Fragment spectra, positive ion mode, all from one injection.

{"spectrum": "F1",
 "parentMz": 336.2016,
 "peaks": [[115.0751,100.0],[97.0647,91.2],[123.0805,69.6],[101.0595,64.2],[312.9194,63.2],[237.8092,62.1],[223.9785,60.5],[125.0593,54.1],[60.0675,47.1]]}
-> Ion C15H30NO7+, likely [M+NH4]+ of C15H26O7; structure open. This scan alone may not settle the call. Retention 0.0 min. CE 30.
Peak formulas, by exact mass: m/z 97.0647 C6H9O+; m/z 101.0595 C5H9O2+; m/z 115.0751 C6H11O2+; m/z 123.0805 C8H11O+; m/z 125.0593 C7H9O2+

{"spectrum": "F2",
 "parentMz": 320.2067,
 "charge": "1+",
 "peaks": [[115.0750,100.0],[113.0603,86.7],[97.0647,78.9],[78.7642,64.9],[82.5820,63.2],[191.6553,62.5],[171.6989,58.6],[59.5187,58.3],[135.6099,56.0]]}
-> Ion formula C15H30NO6+; adduct and structure open. Much of the strong signal is not assigned to this ion. Retention 0.0 min. CE 30.

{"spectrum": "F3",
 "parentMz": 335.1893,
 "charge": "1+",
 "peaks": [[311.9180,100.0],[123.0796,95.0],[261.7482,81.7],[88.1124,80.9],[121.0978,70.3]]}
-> Ion formula C15H28NO7+; adduct and structure open. The selected precursor is its M+1 isotope peak. The spectrum may be mixed. Retention 0.1 min. CE 30.

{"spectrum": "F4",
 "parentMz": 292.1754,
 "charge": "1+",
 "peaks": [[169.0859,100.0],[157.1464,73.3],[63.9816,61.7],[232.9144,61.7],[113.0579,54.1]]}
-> Ion formula probably C13H26NO6+. This ion alone may not settle the call. Much of the strong signal is not assigned to this ion. The spectrum may be mixed. Retention 0.1 min. CE 30.

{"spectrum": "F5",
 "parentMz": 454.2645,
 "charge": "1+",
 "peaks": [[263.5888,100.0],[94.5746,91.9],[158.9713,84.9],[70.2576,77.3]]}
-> Ion formula probably C20H40NO10+. This ion alone may not settle the call. Much of the strong signal is not assigned to this ion. Retention 0.1 min. CE 30.

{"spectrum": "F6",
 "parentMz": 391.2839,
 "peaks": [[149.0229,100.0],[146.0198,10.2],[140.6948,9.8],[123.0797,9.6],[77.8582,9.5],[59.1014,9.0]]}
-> Ion C24H39O4+, likely [M+H]+ of C24H38O4; structure open. Class: Benzene and substituted derivatives. Retention 0.2 min. CE 30.
Peak formulas, by exact mass: m/z 123.0797 C8H11O+; m/z 149.0229 C8H5O3+
Possible structures for C24H38O4 [M+H]+ (probability): Diisooctyl phthalate, CC(C)CCCCCOC(=O)c1ccccc1C(=O)OCCCCCC(C)C 7%; Dioctyl Phthalate, CCCCCCCCOC(=O)c1ccccc1C(=O)OCCCCCCCC 5%; not listed 88%

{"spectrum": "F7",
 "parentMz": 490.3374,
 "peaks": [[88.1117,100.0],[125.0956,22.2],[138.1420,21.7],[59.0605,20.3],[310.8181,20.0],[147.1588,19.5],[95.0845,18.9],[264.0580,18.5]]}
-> Low-mass fragments fit 125.0956 C8H13O+, 88.1117 C5H14N+, 59.0605 C2H7N2+. The spectrum may be mixed. Retention 0.2 min. CE 30.

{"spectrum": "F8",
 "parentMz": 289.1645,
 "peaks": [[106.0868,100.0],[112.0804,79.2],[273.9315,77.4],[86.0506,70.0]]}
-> Ion formula probably C14H25O6+. This ion alone may not settle the call. Much of the strong signal is not assigned to this ion. Retention 0.3 min. CE 30.

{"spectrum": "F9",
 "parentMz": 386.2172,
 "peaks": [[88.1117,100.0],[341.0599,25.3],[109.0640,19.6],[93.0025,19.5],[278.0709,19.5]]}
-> Ion formula probably C19H32NO7+. The spectrum may be mixed. Retention 0.5 min. CE 30.
Peak formulas, by exact mass: m/z 88.1117 C5H14N+; m/z 109.0640 C7H9O+

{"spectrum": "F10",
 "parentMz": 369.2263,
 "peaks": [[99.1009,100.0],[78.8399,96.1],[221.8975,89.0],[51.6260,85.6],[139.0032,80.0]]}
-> Ion formula probably C20H33O6+. This scan alone may not settle the call. Much of the strong signal is not assigned to this ion. The spectrum may be mixed. Retention 0.5 min. CE 30.

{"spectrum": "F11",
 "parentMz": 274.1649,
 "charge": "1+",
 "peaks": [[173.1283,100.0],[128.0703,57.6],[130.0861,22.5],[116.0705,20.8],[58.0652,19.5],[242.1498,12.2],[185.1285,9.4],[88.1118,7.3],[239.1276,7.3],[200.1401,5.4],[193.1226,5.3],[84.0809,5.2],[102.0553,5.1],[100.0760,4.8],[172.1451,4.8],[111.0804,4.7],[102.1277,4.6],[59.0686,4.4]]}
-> Low-mass fragments fit 130.0861 C6H12NO2+, 128.0703 C6H10NO2+, 116.0705 C5H10NO2+, 88.1118 C5H14N+, 84.0809 C5H10N+, 58.0652 C3H8N+. The spectrum may be mixed. Retention 0.7 min. CE 30.

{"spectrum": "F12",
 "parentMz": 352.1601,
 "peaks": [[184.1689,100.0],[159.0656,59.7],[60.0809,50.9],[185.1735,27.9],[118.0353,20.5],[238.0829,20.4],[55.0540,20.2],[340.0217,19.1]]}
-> Ion formula probably C14H26NO9+. The spectrum may be mixed. Retention 0.7 min. CE 30.
Peak formulas, by exact mass: m/z 55.0540 C4H7+; m/z 60.0809 C3H10N+; m/z 159.0656 C7H11O4+; m/z 184.1689 C11H22NO+; m/z 238.0829 C12H14O5+•

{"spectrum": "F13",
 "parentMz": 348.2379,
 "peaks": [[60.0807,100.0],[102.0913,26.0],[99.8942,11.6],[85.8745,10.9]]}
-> Ion formula probably C17H34NO6+. The spectrum may be mixed. Retention 0.7 min. CE 30.
Peak formulas, by exact mass: m/z 60.0807 C3H10N+; m/z 102.0913 C5H12NO+

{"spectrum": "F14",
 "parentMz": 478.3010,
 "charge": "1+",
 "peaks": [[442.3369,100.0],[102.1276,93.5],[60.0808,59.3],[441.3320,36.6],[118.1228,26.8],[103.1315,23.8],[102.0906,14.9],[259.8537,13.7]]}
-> Low-mass fragments fit 118.1228 C6H16NO+, 102.1276 C6H16N+, 60.0808 C3H10N+. Retention 0.7 min. CE 30.

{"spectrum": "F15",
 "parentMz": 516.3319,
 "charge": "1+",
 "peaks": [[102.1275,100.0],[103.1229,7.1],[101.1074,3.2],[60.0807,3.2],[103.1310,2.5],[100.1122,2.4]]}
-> Low-mass fragments fit 103.1229 C5H15N2+, 102.1275 C6H16N+. Retention 0.7 min. CE 30.

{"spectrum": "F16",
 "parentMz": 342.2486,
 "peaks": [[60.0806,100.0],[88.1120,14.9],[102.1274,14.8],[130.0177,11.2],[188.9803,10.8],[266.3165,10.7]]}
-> Low-mass fragments fit 102.1274 C6H16N+, 88.1120 C5H14N+, 60.0806 C3H10N+. Retention 0.7 min. CE 30.

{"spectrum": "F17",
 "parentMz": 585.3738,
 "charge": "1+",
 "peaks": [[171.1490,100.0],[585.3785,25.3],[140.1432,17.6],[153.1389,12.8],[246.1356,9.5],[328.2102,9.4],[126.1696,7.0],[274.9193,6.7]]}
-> Tentative formulas, best first: C30H53N2O9+ (59% of fragment height). Low-mass fragments fit 171.1490 C9H19N2O+, 140.1432 C9H18N+. Retention 0.7 min. CE 30.

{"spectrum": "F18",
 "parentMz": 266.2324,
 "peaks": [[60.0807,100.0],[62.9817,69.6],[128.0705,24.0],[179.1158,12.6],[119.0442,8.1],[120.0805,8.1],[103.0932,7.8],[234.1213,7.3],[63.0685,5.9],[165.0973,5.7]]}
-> Low-mass fragments fit 60.0807 C3H10N+. The spectrum may be mixed. Retention 0.7 min. CE 30.

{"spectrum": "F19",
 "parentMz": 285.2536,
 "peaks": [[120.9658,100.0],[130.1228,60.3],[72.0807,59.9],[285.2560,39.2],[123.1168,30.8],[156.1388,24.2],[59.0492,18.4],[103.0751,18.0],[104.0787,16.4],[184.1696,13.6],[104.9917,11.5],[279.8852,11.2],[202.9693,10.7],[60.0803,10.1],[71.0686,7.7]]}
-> Ion formula probably C16H33N2O2+. This ion alone may not settle the call. The spectrum may be mixed. Retention 0.7 min. CE 30.
Peak formulas, by exact mass: m/z 59.0492 C3H7O+; m/z 60.0803 C3H10N+; m/z 72.0807 C4H10N+; m/z 103.0751 C5H11O2+; m/z 123.1168 C9H15+; m/z 130.1228 C7H16NO+; m/z 156.1388 C9H18NO+; m/z 184.1696 C11H22NO+; m/z 285.2560 C16H33N2O2+ precursor

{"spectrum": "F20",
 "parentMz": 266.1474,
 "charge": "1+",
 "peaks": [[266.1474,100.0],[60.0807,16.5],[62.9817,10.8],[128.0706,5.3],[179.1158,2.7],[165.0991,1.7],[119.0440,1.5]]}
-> Low-mass fragments fit 128.0706 C6H10NO2+, 60.0807 C3H10N+. Retention 0.8 min. CE 30.

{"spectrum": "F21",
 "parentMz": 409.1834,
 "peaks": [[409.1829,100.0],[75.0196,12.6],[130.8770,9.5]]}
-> Ion formula probably C16H34KO9+. This ion alone may not settle the call. Retention 0.8 min. CE 30.

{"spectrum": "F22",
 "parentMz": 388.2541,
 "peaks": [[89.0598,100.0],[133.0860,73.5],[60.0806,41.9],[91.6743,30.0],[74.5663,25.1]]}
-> Ion formula probably C16H38NO9+. Retention 0.8 min. CE 30.
Peak formulas, by exact mass: m/z 89.0598 C4H9O2+; m/z 133.0860 C6H13O3+

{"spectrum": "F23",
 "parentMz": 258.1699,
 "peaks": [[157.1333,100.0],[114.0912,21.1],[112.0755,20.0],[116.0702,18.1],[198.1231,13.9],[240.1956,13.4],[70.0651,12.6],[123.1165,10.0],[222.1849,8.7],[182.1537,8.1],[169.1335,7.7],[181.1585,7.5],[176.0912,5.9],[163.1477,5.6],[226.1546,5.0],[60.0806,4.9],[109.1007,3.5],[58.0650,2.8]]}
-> Low-mass fragments fit 123.1165 C9H15+, 116.0702 C5H10NO2+, 114.0912 C6H12NO+, 112.0755 C6H10NO+, 70.0651 C4H8N+. The spectrum may be mixed. Retention 0.8 min. CE 30.

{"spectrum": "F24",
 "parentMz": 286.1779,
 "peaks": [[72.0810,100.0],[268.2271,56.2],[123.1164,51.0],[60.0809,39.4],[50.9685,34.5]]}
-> Ion formula probably C16H25NNaO2+. This ion alone may not settle the call. The spectrum may be mixed. Retention 0.8 min. CE 30.
Peak formulas, by exact mass: m/z 60.0809 C3H10N+; m/z 72.0810 C4H10N+; m/z 123.1164 C9H15+

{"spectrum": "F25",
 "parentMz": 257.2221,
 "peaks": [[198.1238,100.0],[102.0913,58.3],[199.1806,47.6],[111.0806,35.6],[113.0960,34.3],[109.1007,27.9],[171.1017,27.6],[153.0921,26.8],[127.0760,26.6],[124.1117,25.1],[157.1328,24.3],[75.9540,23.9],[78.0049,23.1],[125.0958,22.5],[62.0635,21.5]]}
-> Low-mass fragments fit 157.1328 C8H17N2O+, 125.0958 C8H13O+, 124.1117 C8H14N+, 113.0960 C7H13O+, 111.0806 C7H11O+, 109.1007 C8H13+, 102.0913 C5H12NO+. Retention 0.8 min. CE 30.

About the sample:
Mass spectrometer: Thermo Orbitrap ID-X Tribrid
Study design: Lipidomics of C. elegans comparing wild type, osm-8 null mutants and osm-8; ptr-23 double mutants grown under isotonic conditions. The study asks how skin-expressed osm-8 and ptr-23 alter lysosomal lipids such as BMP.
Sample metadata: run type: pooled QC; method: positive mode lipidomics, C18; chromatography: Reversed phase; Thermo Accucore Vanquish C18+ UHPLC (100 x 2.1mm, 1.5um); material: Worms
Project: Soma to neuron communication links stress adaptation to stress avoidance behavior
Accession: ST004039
